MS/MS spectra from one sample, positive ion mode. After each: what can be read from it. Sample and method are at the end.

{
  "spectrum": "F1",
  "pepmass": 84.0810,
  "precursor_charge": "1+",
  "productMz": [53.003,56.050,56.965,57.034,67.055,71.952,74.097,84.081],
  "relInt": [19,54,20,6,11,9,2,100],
  "assignment": ["","C3H6N+","","","C5H7+","","","C5H10N+ precursor"]
}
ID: Ion formula C5H10N+; adduct and structure open. A better scan would help confirm this. It comes off at 0.2 min.
Ranked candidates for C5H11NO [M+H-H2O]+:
- N-Butylformamide, CCCCNC=O (0.08)
- Pentanamide, CCCCC(N)=O (0.04)
- N-Isobutylformamide, CC(C)CNC=O (0.03)
- Diethylformamide, CCN(C=O)CC (0.03)
- not listed (0.82)

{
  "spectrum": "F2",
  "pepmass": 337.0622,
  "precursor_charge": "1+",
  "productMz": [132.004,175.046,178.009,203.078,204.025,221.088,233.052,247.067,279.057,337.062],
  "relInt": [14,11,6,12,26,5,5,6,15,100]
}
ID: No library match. Tentative formulas, best first: C9H13N4O10+ (84% of fragment height). It comes off at 1.0 min.

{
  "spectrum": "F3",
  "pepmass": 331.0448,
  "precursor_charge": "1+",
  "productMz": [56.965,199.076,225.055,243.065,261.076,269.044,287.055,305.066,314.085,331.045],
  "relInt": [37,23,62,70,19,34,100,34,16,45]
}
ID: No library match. No formula scored well. Losses from the precursor: CO2 to 287.055. It comes off at 0.8 min.

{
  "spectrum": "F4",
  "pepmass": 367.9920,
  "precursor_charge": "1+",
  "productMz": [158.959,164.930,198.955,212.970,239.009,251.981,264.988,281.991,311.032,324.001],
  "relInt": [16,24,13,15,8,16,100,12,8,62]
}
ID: Probably not a sample metabolite as such: iron adduct ion, FeC9H14NO11+. It comes off at 1.1 min.

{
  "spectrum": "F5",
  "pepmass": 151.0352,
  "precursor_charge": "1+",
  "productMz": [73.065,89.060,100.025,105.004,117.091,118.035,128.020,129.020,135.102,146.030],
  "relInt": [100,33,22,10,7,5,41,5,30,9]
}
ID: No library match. No formula scored well. It comes off at 0.9 min.

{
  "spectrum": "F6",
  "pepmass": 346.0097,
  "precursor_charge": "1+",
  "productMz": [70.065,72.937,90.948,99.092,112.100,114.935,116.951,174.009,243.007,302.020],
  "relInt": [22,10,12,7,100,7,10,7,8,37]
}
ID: Probably not a sample metabolite as such: iron adduct ion, FeC10H14N2O8+. It comes off at 1.0 min.

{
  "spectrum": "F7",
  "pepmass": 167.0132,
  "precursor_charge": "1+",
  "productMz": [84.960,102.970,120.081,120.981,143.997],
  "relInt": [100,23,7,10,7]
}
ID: Likely inorganic or metal-containing ion. It comes off at 1.0 min.

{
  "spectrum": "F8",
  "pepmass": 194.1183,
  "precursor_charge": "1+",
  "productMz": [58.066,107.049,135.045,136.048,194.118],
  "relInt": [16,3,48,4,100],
  "assignment": ["C3H8N+","C7H7O+","C8H7O2+","","C11H16NO2+ precursor"]
}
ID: Likely formula C11H16NO2 ([M]+, ion C11H16NO2+). It comes off at 0.9 min.
Ranked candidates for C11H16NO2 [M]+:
- (4-carboxyphenyl)methyl-trimethylazanium, C[N+](C)(C)Cc1ccc(C(=O)O)cc1 (0.55)
- (3-carboxyphenyl)methyl-trimethylazanium, C[N+](C)(C)Cc1cccc(C(=O)O)c1 (0.06)
- not listed (0.39)

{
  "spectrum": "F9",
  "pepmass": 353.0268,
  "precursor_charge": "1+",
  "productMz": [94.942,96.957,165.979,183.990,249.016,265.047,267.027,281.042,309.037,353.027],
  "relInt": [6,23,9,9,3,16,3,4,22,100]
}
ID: Probably not a sample metabolite as such: calcium adduct ion, CaC10H14N2O8Na+. It comes off at 0.6 min.

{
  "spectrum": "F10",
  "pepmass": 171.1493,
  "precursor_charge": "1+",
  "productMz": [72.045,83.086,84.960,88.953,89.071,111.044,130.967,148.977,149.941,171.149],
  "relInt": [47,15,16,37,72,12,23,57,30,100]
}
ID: Ion formula C9H19N2O+; adduct and structure open. It comes off at 1.2 min.

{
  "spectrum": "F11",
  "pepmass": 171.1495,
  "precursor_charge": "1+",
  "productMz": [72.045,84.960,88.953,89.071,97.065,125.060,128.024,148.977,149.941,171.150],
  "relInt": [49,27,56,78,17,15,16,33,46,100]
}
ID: Likely formula C9H18N2O ([M+H]+, ion C9H19N2O+). Some main peaks are unassigned, so the spectrum may be mixed. It comes off at 0.8 min.

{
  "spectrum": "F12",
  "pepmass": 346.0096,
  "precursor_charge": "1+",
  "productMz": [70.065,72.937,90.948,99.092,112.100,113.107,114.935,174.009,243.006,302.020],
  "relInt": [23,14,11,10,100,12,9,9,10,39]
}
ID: Probably not a sample metabolite as such: iron adduct ion, FeC10H14N2O8+. It comes off at 0.6 min.

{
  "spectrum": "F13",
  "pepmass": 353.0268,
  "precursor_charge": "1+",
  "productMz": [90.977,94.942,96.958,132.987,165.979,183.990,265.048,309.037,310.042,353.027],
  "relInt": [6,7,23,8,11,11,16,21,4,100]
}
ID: Probably not a sample metabolite as such: calcium adduct ion, CaC10H14N2O8Na+. A better scan would help confirm this. It comes off at 0.8 min.

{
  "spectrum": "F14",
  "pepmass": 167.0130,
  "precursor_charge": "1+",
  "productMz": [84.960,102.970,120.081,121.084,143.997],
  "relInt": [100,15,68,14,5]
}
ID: Probably not a sample metabolite as such: calcium adduct ion, CaC5H7N2O2+. It comes off at 0.7 min.

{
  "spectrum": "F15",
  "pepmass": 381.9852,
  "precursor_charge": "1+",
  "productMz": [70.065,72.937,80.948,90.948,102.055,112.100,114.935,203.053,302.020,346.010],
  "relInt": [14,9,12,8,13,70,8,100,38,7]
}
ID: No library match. No formula scored well. Losses from the precursor: HPO3 to 302.020. By mass alone: 102.055 C4H8NO2+, 70.065 C4H8N+. It comes off at 0.7 min.

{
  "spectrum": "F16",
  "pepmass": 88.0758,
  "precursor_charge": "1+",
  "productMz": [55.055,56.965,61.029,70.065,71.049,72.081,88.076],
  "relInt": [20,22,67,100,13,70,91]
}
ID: Likely formula C4H9NO ([M+H]+, ion C4H10NO+). It comes off at 1.0 min.

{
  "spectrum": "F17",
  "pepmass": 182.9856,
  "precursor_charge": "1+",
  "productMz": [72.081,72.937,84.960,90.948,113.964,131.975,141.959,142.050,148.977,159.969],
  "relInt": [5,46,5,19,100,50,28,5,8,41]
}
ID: Likely inorganic or metal-containing ion. It comes off at 1.0 min.

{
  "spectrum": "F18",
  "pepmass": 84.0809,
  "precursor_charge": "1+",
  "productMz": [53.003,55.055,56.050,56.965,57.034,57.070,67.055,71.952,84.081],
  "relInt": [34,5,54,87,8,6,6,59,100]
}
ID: Ion formula C5H10N+; adduct and structure open. It comes off at 1.2 min.

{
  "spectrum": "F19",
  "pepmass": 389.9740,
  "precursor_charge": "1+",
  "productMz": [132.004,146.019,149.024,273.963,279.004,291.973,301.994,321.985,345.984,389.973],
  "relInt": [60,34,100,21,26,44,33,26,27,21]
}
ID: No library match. Tentative formulas, best first: C10H9NNaO12S+ (72% of fragment height). Losses from the precursor: CO2 to 345.984. It comes off at 0.9 min.

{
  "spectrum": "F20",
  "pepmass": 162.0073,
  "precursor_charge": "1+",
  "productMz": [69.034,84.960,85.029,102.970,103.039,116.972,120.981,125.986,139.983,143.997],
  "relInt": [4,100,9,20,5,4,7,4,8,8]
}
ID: Probably not a sample metabolite as such: calcium adduct ion, CaC3H8NO4+. It comes off at 1.2 min.

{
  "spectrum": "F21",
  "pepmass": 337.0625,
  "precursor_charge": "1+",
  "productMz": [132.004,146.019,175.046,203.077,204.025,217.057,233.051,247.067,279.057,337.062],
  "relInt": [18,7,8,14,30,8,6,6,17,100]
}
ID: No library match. Tentative formulas, best first: C9H13N4O10+ (90% of fragment height). It comes off at 0.8 min.

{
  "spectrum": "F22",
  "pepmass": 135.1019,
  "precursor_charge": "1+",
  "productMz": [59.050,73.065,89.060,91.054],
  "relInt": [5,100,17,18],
  "assignment": ["C3H7O+","C4H9O+","C4H9O2+",""]
}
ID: [M+H]+ of C6H14O3, probably 2-(2-Ethoxyethoxy)ethanol, CCOCCOCCO. Likely class: Organooxygen compounds. It comes off at 1.2 min.
Ranked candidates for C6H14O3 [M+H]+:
- 2-(2-Ethoxyethoxy)ethanol, CCOCCOCCO (0.79)
- not listed (0.21)

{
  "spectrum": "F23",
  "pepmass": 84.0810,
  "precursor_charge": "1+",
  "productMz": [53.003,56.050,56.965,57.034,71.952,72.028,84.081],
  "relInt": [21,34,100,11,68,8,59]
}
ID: Ion formula C5H10N+; adduct and structure open. It comes off at 0.8 min.

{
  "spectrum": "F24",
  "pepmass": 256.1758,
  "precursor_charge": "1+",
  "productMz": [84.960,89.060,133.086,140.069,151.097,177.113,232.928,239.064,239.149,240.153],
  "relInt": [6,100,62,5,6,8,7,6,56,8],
  "assignment": ["","C4H9O2+","C6H13O3+","","C6H15O4+","C8H17O4+","","","C10H23O6+",""]
}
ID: [M+NH4]+ of C10H22O6, probably pentaethylene glycol, OCCOCCOCCOCCOCCO. Likely class: Organooxygen compounds. It comes off at 0.8 min.
Ranked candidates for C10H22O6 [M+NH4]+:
- pentaethylene glycol, OCCOCCOCCOCCOCCO (0.89)
- not listed (0.11)

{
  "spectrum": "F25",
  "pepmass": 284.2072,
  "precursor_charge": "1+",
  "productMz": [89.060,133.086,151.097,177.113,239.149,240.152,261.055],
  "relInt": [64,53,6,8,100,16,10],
  "assignment": ["C4H9O2+","C6H13O3+","C6H15O4+","","C10H23O6+","",""]
}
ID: [M+NH4]+ of C12H26O6; best candidate, uncertain: 3,6,9,12,15-Pentaoxaheptadecan-1-ol, CCOCCOCCOCCOCCOCCO. Likely class: Organooxygen compounds. It comes off at 1.0 min.
Ranked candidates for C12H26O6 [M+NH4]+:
- 3,6,9,12,15-Pentaoxaheptadecan-1-ol, CCOCCOCCOCCOCCOCCO (0.54)
- not listed (0.46)

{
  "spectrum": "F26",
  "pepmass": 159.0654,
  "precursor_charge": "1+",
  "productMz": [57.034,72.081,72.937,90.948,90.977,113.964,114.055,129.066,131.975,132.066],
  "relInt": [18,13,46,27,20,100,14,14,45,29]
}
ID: Ion formula probably C7H11O4+. Some main peaks are unassigned, so the spectrum may be mixed. It comes off at 0.8 min.

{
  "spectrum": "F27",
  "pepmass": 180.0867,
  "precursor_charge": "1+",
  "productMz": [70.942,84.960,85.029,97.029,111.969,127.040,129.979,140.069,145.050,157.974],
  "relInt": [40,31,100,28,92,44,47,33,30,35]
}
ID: Ion formula C6H14NO5+; adduct and structure open. Some main peaks are unassigned, so the spectrum may be mixed. It comes off at 1.1 min.

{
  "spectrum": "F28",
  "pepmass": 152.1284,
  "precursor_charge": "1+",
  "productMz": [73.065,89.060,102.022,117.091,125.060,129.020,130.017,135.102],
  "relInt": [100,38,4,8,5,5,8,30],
  "assignment": ["C4H9O+","C4H9O2+","","C6H13O2+","","","","C6H15O3+"]
}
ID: [M+NH4]+ of C6H14O3; best candidate, uncertain: 2-(2-Ethoxyethoxy)ethanol, CCOCCOCCO. A better scan would help confirm this. It comes off at 0.9 min.
Ranked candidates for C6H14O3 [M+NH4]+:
- 2-(2-Ethoxyethoxy)ethanol, CCOCCOCCO (0.64)
- not listed (0.36)

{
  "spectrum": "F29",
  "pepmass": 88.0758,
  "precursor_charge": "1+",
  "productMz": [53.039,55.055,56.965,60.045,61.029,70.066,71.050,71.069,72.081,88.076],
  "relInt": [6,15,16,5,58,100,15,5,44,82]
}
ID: Likely formula C4H9NO ([M+H]+, ion C4H10NO+). It comes off at 0.2 min.

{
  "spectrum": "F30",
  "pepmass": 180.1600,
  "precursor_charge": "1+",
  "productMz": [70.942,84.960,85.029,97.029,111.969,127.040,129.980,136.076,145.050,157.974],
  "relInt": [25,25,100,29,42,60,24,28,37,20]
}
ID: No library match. No formula scored well. It comes off at 0.9 min.

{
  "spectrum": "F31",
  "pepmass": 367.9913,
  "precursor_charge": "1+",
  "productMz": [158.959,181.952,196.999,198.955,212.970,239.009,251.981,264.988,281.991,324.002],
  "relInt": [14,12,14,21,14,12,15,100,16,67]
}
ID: Probably not a sample metabolite as such: iron adduct ion, FeC9H14NO11+. It comes off at 0.7 min.

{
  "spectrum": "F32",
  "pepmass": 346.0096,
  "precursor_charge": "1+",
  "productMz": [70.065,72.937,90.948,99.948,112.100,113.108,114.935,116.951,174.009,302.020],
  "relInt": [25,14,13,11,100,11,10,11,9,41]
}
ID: Probably not a sample metabolite as such: iron adduct ion, FeC10H14N2O8+. It comes off at 0.8 min.

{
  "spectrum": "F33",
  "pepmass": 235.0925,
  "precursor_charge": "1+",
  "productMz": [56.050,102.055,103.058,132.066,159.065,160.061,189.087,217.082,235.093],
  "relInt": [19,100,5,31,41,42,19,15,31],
  "assignment": ["C3H6N+","C4H8NO2+","","C5H10NO3+","C7H11O4+","C6H10NO4+","C7H13N2O4+","C8H13N2O5+","C8H15N2O6+ precursor"]
}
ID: [M+H]+ of C8H14N2O6; best candidate, uncertain: Ethylenediaminetriacetic acid, O=C(O)CNCCN(CC(=O)O)CC(=O)O. Likely class: Carboxylic acids and derivatives. It comes off at 0.7 min.
Ranked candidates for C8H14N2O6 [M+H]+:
- Ethylenediaminetriacetic acid, O=C(O)CNCCN(CC(=O)O)CC(=O)O (0.70)
- not listed (0.30)

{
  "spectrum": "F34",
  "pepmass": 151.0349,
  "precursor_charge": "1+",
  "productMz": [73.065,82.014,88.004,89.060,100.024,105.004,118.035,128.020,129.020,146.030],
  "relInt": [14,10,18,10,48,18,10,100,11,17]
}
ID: Probably not a sample metabolite as such: magnesium adduct ion, MgC5H7N2O2+. It comes off at 1.2 min.

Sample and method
Organism: Mus musculus
MS platform: Q Exactive
This injection: time: 10 weeks; material: blood plasma
Title: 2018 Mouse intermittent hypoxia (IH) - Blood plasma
